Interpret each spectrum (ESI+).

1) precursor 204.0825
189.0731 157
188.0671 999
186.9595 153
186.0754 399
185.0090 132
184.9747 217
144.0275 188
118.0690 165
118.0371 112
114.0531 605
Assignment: Candidate ion formulas, none certain: C6H15NNaO5+, score 0.20. Eluted at 1.0 min.

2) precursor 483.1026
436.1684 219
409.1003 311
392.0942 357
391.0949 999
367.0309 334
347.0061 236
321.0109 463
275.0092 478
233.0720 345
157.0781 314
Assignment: Mass differences fit C2H2O3 to 409.1003. Eluted at 1.0 min.

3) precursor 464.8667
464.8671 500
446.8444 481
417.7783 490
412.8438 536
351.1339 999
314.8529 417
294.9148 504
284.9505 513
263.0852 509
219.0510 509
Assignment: Not annotated. Eluted at 2.0 min.

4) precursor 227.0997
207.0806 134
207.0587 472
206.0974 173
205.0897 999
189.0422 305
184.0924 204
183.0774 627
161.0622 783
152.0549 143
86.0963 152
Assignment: Mass differences fit HNCO to 184.0924. Small ions: 86.0963 C5H12N+. Eluted at 2.6 min.

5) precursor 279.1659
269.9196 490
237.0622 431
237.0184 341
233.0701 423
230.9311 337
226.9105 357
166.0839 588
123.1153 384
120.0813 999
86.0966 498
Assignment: Small ions: 86.0966 C5H12N+. Eluted at 2.6 min.

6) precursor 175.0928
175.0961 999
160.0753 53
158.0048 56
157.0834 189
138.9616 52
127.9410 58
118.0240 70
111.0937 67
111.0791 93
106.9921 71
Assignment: Mass differences fit H2O to 157.0834. Eluted at 2.6 min.

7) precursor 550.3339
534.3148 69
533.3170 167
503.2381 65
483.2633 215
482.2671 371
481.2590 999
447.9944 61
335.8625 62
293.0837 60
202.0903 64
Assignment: Candidate ion formulas, none certain: C37H44NO3+, score 0.10. Mass differences fit C5H8 to 482.2671. Eluted at 2.7 min.

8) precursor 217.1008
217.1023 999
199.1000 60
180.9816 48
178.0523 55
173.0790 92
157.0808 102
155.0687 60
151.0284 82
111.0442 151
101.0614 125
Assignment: Mass differences fit C2H4O2 to 157.0808. Small ions: 101.0614 C5H9O2+. Eluted at 2.7 min.

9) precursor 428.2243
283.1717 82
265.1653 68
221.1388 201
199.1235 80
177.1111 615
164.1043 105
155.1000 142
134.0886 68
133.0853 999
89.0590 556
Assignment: Small ions: 89.0590 C4H9O2+. Eluted at 3.3 min.

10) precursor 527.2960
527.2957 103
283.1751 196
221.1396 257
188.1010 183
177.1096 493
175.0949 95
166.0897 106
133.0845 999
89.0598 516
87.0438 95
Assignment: Small ions: 89.0598 C4H9O2+, 87.0438 C4H7O2+. Eluted at 3.5 min.

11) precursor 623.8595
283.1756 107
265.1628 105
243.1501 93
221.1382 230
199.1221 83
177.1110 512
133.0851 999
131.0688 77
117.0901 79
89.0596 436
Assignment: Small ions: 89.0596 C4H9O2+. Eluted at 3.6 min.

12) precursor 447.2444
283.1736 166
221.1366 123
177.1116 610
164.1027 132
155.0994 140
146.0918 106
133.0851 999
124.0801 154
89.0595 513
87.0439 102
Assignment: Likely formula C18H38O12 ([M+H]+, ion C18H39O12+). Confidence 0.84. Eluted at 3.7 min.
Peaks:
283.1736: C12H27O7+
221.1366: C10H21O5+
177.1116: C8H17O4+
133.0851: C6H13O3+
89.0595: C4H9O2+
87.0439: C4H7O2+

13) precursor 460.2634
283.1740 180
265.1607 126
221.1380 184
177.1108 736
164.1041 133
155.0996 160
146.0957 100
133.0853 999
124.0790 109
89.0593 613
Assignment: Small ions: 89.0593 C4H9O2+. Eluted at 3.7 min.

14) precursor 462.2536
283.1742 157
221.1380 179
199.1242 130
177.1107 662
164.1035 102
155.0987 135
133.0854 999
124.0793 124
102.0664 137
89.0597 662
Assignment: Small ions: 89.0597 C4H9O2+. Eluted at 3.7 min.

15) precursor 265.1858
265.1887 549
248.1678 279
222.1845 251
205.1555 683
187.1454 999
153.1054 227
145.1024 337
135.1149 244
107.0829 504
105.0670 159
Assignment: Not annotated. Eluted at 3.9 min.

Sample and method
Organism or sample type: Homo sapiens
Acquired on: maXis
Preparation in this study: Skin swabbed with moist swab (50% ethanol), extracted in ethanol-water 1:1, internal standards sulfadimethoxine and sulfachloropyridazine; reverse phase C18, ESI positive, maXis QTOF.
Extract: ethanol-water 1:1
Clinical group: healthy
Method: C18 reverse phase, ESI positive, maXis
Material: facial skin swab
Project: Shiseido skin samples
Keywords: skin, beauty products
